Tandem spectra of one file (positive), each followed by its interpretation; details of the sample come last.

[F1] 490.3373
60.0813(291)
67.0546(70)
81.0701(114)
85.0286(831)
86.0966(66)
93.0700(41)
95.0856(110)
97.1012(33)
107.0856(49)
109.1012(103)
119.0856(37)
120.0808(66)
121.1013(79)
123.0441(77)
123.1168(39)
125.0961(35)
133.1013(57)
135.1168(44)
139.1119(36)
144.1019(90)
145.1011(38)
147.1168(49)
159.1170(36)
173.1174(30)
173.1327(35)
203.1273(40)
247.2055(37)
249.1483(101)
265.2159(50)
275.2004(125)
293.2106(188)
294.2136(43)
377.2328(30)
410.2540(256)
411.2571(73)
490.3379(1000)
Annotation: Tentatively the lipid CAR 18:1;O4 (C25H47NO8, [M+H]+). Elutes at 191 s.
Peak assignments: 490.3379: precursor; 410.2540: C22H36NO6+; 265.2159: C17H29O2+; 249.1483: C15H21O3+; 247.2055: C17H27O+; 203.1273: C10H19O4+; 173.1327: C13H17+; 159.1170: C12H15+; 147.1168: C11H15+; 145.1011: C11H13+; 144.1019: C7H14NO2+; 139.1119: C9H15O+; 135.1168: C10H15+; 133.1013: C10H13+; 125.0961: C8H13O+; 123.1168: C9H15+; 123.0441: C7H7O2+; 120.0808: C8H10N+; 119.0856: C9H11+; 109.1012: C8H13+; 107.0856: C8H11+; 97.1012: C7H13+; 95.0856: C7H11+; 93.0700: C7H9+; 86.0966: C5H12N+; 85.0286: C4H5O2+; 81.0701: C6H9+; 67.0546: C5H7+; 60.0813: C3H10N+

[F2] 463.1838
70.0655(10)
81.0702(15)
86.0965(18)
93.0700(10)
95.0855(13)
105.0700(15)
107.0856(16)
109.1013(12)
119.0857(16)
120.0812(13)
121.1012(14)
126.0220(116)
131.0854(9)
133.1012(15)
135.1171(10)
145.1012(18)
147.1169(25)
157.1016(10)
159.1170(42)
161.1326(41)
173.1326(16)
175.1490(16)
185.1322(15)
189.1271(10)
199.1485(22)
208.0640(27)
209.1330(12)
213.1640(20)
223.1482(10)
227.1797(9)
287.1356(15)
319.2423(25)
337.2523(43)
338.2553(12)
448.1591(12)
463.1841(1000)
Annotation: [M+Na]+ of C24H28N2O6; best candidate, uncertain: Diferuloyl putrescine, COc1cc(C=CC(=O)NCCCCNC(=O)C=Cc2ccc(O)c(OC)c2)ccc1O. This scan alone may not settle the call. Elutes at 192 s.
Ranked candidates for C24H28N2O6 [M+Na]+: Diferuloyl putrescine, COc1cc(C=CC(=O)NCCCCNC(=O)C=Cc2ccc(O)c(OC)c2)ccc1O: 0.61; COc1ccc(C=CC(=O)NCCCCNC(=O)C=Cc2ccc(OC)c(O)c2)cc1O: 0.04; something else: 0.35
Peak assignments: 463.1841: precursor; 448.1591: C23H25N2NaO6+•; 287.1356: C14H20N2NaO3+; 227.1797: C17H23+; 223.1482: C17H19+; 213.1640: C16H21+; 209.1330: C16H17+; 208.0640: C13H8N2O+•; 199.1485: C15H19+; 189.1271: C13H17O+; 185.1322: C14H17+; 175.1490: C13H19+; 173.1326: C13H17+; 161.1326: C12H17+; 159.1170: C12H15+; 157.1016: C12H13+; 147.1169: C11H15+; 145.1012: C11H13+; 135.1171: C10H15+; 133.1012: C10H13+; 131.0854: C10H11+; 120.0812: C8H10N+; 119.0857: C9H11+; 109.1013: C8H13+; 107.0856: C8H11+; 105.0700: C8H9+; 95.0855: C7H11+; 93.0700: C7H9+; 86.0965: C5H12N+; 81.0702: C6H9+; 70.0655: C4H8N+

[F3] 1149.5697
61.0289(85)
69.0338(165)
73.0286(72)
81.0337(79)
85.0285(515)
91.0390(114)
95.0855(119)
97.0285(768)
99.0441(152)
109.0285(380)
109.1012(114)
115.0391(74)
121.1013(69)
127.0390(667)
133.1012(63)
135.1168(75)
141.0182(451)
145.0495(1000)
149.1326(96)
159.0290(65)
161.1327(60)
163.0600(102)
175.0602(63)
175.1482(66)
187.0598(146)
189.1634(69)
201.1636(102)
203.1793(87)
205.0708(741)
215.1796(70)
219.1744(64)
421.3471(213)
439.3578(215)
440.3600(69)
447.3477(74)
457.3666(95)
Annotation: Tentatively CC(=O)OC1CC(C)(C)CC2C3=CCC4C5(C)CCC(OC6OC(C(=O)O)C(O)C(OC7OCC(O)C(O)C7OC7OC(CO)C(O)C(O)C7O)C6OC6OC(CO)C(O)C(O)C6O)C(C)(C)C5CCC4(C)C3(C)CC(O)C12CO or a related isomer (C55H88O25, [M+H]+). Elutes at 192 s.
Peak assignments: 457.3666: C30H49O3+; 447.3477: C28H47O4+; 439.3578: C30H47O2+; 421.3471: C30H45O+; 219.1744: C15H23O+; 215.1796: C16H23+; 205.0708: C8H13O6+; 203.1793: C15H23+; 201.1636: C15H21+; 189.1634: C14H21+; 187.0598: C8H11O5+; 175.1482: C13H19+; 175.0602: C7H11O5+; 163.0600: C6H11O5+; 161.1327: C12H17+; 159.0290: C6H7O5+; 149.1326: C11H17+; 145.0495: C6H9O4+; 141.0182: C6H5O4+; 135.1168: C10H15+; 133.1012: C10H13+; 127.0390: C6H7O3+; 115.0391: C5H7O3+; 109.1012: C8H13+; 109.0285: C6H5O2+; 99.0441: C5H7O2+; 97.0285: C5H5O2+; 95.0855: C7H11+; 91.0390: C3H7O3+; 85.0285: C4H5O2+; 81.0337: C5H5O+; 73.0286: C3H5O2+; 69.0338: C4H5O+; 61.0289: C2H5O2+

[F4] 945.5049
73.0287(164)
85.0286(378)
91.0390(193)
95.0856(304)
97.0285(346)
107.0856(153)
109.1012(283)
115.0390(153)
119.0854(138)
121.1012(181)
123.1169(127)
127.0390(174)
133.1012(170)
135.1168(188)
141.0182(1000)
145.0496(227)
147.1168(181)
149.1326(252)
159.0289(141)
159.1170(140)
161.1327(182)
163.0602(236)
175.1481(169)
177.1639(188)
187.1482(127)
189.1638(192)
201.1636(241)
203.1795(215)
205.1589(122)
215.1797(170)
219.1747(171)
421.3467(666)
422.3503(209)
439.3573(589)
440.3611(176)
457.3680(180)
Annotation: C47H77O19+; most likely C47H76O19 as [M+H]+. No structure assigned. Elutes at 193 s.
Ranked candidates for C47H76O19 [M+H]+: Kudzusaponin SA2, CC1(C)CC2C3=CCC4C5(C)CCC(OC6OC(C(=O)O)C(O)C(O)C6OC6OC(CO)C(O)C(O)C6O)C(C)(CO)C5CCC4(C)C3(C)CCC2(C)C(OC2OCC(O)C(O)C2O)C1O: 0.15; something else: 0.85
Peak assignments: 457.3680: C30H49O3+; 439.3573: C30H47O2+; 421.3467: C30H45O+; 219.1747: C15H23O+; 215.1797: C16H23+; 205.1589: C14H21O+; 203.1795: C15H23+; 201.1636: C15H21+; 189.1638: C14H21+; 187.1482: C14H19+; 177.1639: C13H21+; 175.1481: C13H19+; 163.0602: C6H11O5+; 161.1327: C12H17+; 159.1170: C12H15+; 159.0289: C6H7O5+; 149.1326: C11H17+; 147.1168: C11H15+; 145.0496: C6H9O4+; 141.0182: C6H5O4+; 135.1168: C10H15+; 133.1012: C10H13+; 127.0390: C6H7O3+; 123.1169: C9H15+; 119.0854: C9H11+; 115.0390: C5H7O3+; 109.1012: C8H13+; 107.0856: C8H11+; 97.0285: C5H5O2+; 95.0856: C7H11+; 91.0390: C3H7O3+; 85.0286: C4H5O2+; 73.0287: C3H5O2+

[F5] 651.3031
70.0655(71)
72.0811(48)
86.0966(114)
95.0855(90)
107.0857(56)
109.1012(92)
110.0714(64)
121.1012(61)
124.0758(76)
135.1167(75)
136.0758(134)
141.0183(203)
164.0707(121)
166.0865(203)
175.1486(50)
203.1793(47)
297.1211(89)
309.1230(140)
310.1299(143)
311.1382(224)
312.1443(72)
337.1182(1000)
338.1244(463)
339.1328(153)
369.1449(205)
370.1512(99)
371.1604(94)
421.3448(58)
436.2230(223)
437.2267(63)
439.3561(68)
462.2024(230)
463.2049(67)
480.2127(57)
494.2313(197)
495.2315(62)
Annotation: Fragments with one fitting formula: 135.1167 C10H15+, 109.1012 C8H13+, 107.0857 C8H11+, 95.0855 C7H11+, 86.0966 C5H12N+, 70.0655 C4H8N+. Elutes at 194 s.

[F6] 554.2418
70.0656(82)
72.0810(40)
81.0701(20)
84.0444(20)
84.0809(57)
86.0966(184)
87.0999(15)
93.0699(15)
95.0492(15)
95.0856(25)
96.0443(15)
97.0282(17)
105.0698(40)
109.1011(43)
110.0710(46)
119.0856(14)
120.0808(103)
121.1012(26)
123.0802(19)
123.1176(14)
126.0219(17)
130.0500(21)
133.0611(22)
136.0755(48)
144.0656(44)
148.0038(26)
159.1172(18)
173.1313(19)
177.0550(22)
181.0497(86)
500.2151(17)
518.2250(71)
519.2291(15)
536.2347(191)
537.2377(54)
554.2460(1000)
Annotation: Fragments with one fitting formula: 159.1172 C12H15+, 144.0656 C6H10NO3+, 130.0500 C5H8NO3+, 123.1176 C9H15+, 120.0808 C8H10N+, 119.0856 C9H11+, 110.0710 C5H8N3+, 109.1011 C8H13+, 105.0698 C8H9+, 95.0856 C7H11+, 93.0699 C7H9+, 86.0966 C5H12N+, 84.0809 C5H10N+, 84.0444 C4H6NO+, 81.0701 C6H9+, 72.0810 C4H10N+, 70.0656 C4H8N+. Elutes at 194 s.

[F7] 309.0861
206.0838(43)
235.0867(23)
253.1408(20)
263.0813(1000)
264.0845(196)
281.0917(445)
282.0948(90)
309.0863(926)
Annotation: Likely Flazin, O=C(O)c1cc2c([nH]c3ccccc32)c(-c2ccc(CO)o2)n1 (C17H12N2O4, [M+H]+). Elutes at 194 s.
Ranked candidates for C17H12N2O4 [M+H]+: Flazin, O=C(O)c1cc2c([nH]c3ccccc32)c(-c2ccc(CO)o2)n1: 0.75; something else: 0.25
Peak assignments: 309.0863: precursor; 281.0917: C16H13N2O3+; 263.0813: C16H11N2O2+

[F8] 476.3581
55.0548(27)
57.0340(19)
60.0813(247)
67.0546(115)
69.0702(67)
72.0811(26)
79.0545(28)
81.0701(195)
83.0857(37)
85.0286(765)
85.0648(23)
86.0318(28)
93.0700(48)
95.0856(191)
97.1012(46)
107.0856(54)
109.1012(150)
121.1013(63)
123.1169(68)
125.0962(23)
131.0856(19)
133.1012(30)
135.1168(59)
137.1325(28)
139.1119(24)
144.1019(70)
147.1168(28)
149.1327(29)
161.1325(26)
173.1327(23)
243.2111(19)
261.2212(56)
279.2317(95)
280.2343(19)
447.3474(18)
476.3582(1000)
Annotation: Tentatively the lipid CAR 18:0;O3 (C25H49NO7, [M+H]+). Elutes at 194 s.
Peak assignments: 476.3582: precursor; 261.2212: C18H29O+; 144.1019: C7H14NO2+; 135.1168: C10H15+; 123.1169: C9H15+; 109.1012: C8H13+; 107.0856: C8H11+; 97.1012: C7H13+; 95.0856: C7H11+; 93.0700: C7H9+; 85.0286: C4H5O2+; 83.0857: C6H11+; 81.0701: C6H9+; 69.0702: C5H9+; 67.0546: C5H7+; 60.0813: C3H10N+

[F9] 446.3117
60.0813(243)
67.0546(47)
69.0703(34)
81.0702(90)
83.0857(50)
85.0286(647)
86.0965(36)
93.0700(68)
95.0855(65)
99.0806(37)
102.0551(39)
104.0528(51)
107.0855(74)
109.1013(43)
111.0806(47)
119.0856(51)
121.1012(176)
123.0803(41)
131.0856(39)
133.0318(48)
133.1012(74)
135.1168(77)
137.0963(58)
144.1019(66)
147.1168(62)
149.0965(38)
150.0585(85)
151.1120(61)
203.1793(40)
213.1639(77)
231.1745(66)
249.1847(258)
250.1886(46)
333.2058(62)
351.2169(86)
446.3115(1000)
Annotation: Tentatively the lipid CAR 16:1;O3 (C23H43NO7, [M+H]+). Elutes at 197 s.
Peak assignments: 446.3115: precursor; 351.2169: C20H31O5+; 333.2058: C20H29O4+; 231.1745: C16H23O+; 213.1639: C16H21+; 203.1793: C15H23+; 151.1120: C10H15O+; 149.0965: C10H13O+; 147.1168: C11H15+; 144.1019: C7H14NO2+; 137.0963: C9H13O+; 135.1168: C10H15+; 133.1012: C10H13+; 131.0856: C10H11+; 123.0803: C8H11O+; 119.0856: C9H11+; 111.0806: C7H11O+; 109.1013: C8H13+; 107.0855: C8H11+; 102.0551: C4H8NO2+; 99.0806: C6H11O+; 95.0855: C7H11+; 93.0700: C7H9+; 86.0965: C5H12N+; 85.0286: C4H5O2+; 83.0857: C6H11+; 81.0702: C6H9+; 69.0703: C5H9+; 67.0546: C5H7+; 60.0813: C3H10N+

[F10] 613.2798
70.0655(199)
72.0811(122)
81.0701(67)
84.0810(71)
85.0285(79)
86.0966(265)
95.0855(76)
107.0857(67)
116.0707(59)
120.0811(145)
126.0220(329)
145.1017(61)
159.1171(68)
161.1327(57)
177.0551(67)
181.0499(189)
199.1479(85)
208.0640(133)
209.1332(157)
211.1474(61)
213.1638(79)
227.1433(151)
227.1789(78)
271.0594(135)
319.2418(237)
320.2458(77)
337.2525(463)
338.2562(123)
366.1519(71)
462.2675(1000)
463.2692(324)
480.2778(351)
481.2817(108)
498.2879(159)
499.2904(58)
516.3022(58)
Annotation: Tentative composition C26H49N2O10S2+. Elutes at 197 s.
Ranked candidates for C26H45NO10S2 [M+NH4]+: 3-Sulfocholyltaurine, CC(CCC(=O)NCCS(=O)(=O)O)C1CCC2C3C(O)CC4CC(OS(=O)(=O)O)CCC4(C)C3CC(O)C12C: 0.12; something else: 0.88
Peak assignments: 516.3022: C26H46NO7S+; 480.2778: C22H42NO10+; 462.2675: C22H40NO9+; 227.1789: C17H23+; 227.1433: C16H19O+; 213.1638: C16H21+; 211.1474: C16H19+; 208.0640: C7H14NO4S+; 199.1479: C15H19+; 181.0499: C9H9O4+; 177.0551: C10H9O3+; 161.1327: C12H17+; 159.1171: C12H15+; 145.1017: C11H13+; 126.0220: C2H8NO3S+; 120.0811: C8H10N+; 116.0707: C5H10NO2+; 107.0857: C8H11+; 95.0855: C7H11+; 86.0966: C5H12N+; 85.0285: C4H5O2+; 84.0810: C5H10N+; 81.0701: C6H9+; 72.0811: C4H10N+; 70.0655: C4H8N+

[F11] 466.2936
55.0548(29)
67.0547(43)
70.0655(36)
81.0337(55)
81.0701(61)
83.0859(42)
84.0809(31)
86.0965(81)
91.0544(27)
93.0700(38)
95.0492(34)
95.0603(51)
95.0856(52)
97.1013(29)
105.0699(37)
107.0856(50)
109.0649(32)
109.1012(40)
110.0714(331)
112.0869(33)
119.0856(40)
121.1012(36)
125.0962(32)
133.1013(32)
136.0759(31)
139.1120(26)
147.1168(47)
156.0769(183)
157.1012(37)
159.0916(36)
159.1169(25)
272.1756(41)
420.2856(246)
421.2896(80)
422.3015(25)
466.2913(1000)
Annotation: Tentative composition C24H40N3O6+. Elutes at 198 s.
Peak assignments: 466.2913: precursor; 422.3015: C23H40N3O4+; 420.2856: C23H38N3O4+; 272.1756: C16H22N3O+; 159.1169: C12H15+; 159.0916: C10H11N2+; 157.1012: C12H13+; 156.0769: C6H10N3O2+; 147.1168: C11H15+; 139.1120: C9H15O+; 136.0759: C8H10NO+; 133.1013: C10H13+; 125.0962: C8H13O+; 119.0856: C9H11+; 112.0869: C5H10N3+; 110.0714: C5H8N3+; 109.1012: C8H13+; 109.0649: C7H9O+; 107.0856: C8H11+; 105.0699: C8H9+; 97.1013: C7H13+; 95.0856: C7H11+; 95.0603: C5H7N2+; 95.0492: C6H7O+; 93.0700: C7H9+; 91.0544: C7H7+; 86.0965: C5H12N+; 84.0809: C5H10N+; 83.0859: C6H11+; 81.0701: C6H9+; 81.0337: C5H5O+; 70.0655: C4H8N+; 67.0547: C5H7+; 55.0548: C4H7+

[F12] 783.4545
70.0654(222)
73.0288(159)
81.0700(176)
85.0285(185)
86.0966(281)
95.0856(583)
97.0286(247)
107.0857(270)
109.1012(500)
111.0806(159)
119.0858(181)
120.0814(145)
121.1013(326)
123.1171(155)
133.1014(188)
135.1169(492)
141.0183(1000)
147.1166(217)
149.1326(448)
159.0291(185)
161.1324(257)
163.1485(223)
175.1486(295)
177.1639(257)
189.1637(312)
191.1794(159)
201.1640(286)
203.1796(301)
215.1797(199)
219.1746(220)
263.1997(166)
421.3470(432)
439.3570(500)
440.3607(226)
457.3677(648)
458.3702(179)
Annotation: Fragments with one fitting formula: 163.1485 C12H19+, 161.1324 C12H17+, 149.1326 C11H17+, 147.1166 C11H15+, 135.1169 C10H15+, 133.1014 C10H13+, 123.1171 C9H15+, 120.0814 C8H10N+, 119.0858 C9H11+, 109.1012 C8H13+, 107.0857 C8H11+, 95.0856 C7H11+, 86.0966 C5H12N+, 85.0285 C4H5O2+, 81.0700 C6H9+, 73.0288 C3H5O2+, 70.0654 C4H8N+. Elutes at 198 s.

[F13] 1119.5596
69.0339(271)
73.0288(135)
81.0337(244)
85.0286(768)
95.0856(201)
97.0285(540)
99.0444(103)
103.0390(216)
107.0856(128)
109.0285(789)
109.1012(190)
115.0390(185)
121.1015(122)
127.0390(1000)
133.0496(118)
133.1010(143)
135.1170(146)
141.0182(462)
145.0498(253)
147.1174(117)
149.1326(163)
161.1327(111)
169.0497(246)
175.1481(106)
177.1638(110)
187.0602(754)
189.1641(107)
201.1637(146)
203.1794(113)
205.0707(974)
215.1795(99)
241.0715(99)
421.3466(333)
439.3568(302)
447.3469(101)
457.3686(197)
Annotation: Fragments with one fitting formula: 161.1327 C12H17+, 149.1326 C11H17+, 147.1174 C11H15+, 135.1170 C10H15+, 133.1010 C10H13+, 115.0390 C5H7O3+, 109.1012 C8H13+, 107.0856 C8H11+, 103.0390 C4H7O3+, 99.0444 C5H7O2+, 95.0856 C7H11+, 85.0286 C4H5O2+, 81.0337 C5H5O+, 73.0288 C3H5O2+, 69.0339 C4H5O+. Elutes at 199 s.

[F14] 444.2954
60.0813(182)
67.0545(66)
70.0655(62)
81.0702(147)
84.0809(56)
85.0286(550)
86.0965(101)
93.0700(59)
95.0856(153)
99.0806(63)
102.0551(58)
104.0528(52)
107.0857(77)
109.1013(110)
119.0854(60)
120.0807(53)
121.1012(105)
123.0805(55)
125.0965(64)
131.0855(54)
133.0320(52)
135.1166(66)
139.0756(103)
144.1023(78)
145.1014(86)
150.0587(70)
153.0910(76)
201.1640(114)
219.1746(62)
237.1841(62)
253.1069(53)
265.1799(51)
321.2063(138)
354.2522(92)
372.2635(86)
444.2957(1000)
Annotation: C23H42NO7+; most likely C23H41NO7 as [M+H]+. No structure assigned. Elutes at 199 s.
Peak assignments: 444.2957: precursor; 265.1799: C16H25O3+; 237.1841: C15H25O2+; 219.1746: C15H23O+; 201.1640: C15H21+; 153.0910: C9H13O2+; 145.1014: C11H13+; 144.1023: C7H14NO2+; 139.0756: C8H11O2+; 135.1166: C10H15+; 131.0855: C10H11+; 125.0965: C8H13O+; 123.0805: C8H11O+; 120.0807: C8H10N+; 119.0854: C9H11+; 109.1013: C8H13+; 107.0857: C8H11+; 102.0551: C4H8NO2+; 99.0806: C6H11O+; 95.0856: C7H11+; 93.0700: C7H9+; 86.0965: C5H12N+; 85.0286: C4H5O2+; 84.0809: C5H10N+; 81.0702: C6H9+; 70.0655: C4H8N+; 67.0545: C5H7+; 60.0813: C3H10N+

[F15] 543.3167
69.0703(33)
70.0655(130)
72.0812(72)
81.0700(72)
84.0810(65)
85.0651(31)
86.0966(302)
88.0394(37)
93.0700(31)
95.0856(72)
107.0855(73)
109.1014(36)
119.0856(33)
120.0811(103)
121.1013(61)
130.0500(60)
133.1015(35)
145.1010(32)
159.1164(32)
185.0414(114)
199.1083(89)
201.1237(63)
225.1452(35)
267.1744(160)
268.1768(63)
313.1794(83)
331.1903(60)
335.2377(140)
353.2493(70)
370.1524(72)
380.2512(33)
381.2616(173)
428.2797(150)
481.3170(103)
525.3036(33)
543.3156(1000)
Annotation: Tentative composition C29H43N4O6+. This ion alone may not settle the call. Elutes at 199 s.
Peak assignments: 543.3156: precursor; 481.3170: C28H41N4O3+; 428.2797: C26H38NO4+; 370.1524: C20H22N2O5+•; 353.2493: C24H33O2+; 335.2377: C24H31O+; 331.1903: C20H27O4+; 313.1794: C20H25O3+; 267.1744: C19H23O+; 225.1452: C8H21N2O5+; 201.1237: C9H17N2O3+; 199.1083: C9H15N2O3+; 159.1164: C12H15+; 145.1010: C11H13+; 133.1015: C10H13+; 130.0500: C5H8NO3+; 120.0811: C8H10N+; 119.0856: C9H11+; 109.1014: C8H13+; 107.0855: C8H11+; 95.0856: C7H11+; 93.0700: C7H9+; 88.0394: C3H6NO2+; 86.0966: C5H12N+; 85.0651: C5H9O+; 84.0810: C5H10N+; 81.0700: C6H9+; 72.0812: C4H10N+; 70.0655: C4H8N+; 69.0703: C5H9+

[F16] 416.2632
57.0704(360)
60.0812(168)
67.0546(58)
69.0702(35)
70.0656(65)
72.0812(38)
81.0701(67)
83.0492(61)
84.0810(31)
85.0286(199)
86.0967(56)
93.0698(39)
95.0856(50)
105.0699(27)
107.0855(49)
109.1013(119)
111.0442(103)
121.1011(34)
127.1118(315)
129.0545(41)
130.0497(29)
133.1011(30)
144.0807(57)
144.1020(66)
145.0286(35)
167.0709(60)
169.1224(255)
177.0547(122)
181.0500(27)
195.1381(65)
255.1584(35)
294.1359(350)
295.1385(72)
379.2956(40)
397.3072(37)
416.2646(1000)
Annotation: Tentative composition C21H38NO7+. This ion alone may not settle the call. Elutes at 200 s.
Peak assignments: 416.2646: precursor; 255.1584: C14H23O4+; 195.1381: C12H19O2+; 181.0500: C9H9O4+; 177.0547: C10H9O3+; 169.1224: C10H17O2+; 167.0709: C9H11O3+; 145.0286: C9H5O2+; 144.1020: C7H14NO2+; 144.0807: C10H10N+; 133.1011: C10H13+; 130.0497: C5H8NO3+; 129.0545: C6H9O3+; 127.1118: C8H15O+; 111.0442: C6H7O2+; 109.1013: C8H13+; 107.0855: C8H11+; 105.0699: C8H9+; 95.0856: C7H11+; 93.0698: C7H9+; 86.0967: C5H12N+; 85.0286: C4H5O2+; 84.0810: C5H10N+; 83.0492: C5H7O+; 81.0701: C6H9+; 72.0812: C4H10N+; 70.0656: C4H8N+; 69.0702: C5H9+; 67.0546: C5H7+; 60.0812: C3H10N+; 57.0704: C4H9+

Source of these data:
Organism or sample type: Mus musculus
Mass spectrometer: Q Exactive
Study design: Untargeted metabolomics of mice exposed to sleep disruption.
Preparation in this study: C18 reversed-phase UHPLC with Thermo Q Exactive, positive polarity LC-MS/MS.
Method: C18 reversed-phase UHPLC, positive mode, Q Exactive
Strain: C57BL/6N
Treatment: sleep disruption (group not specified)
Study: ONR MouseStudy
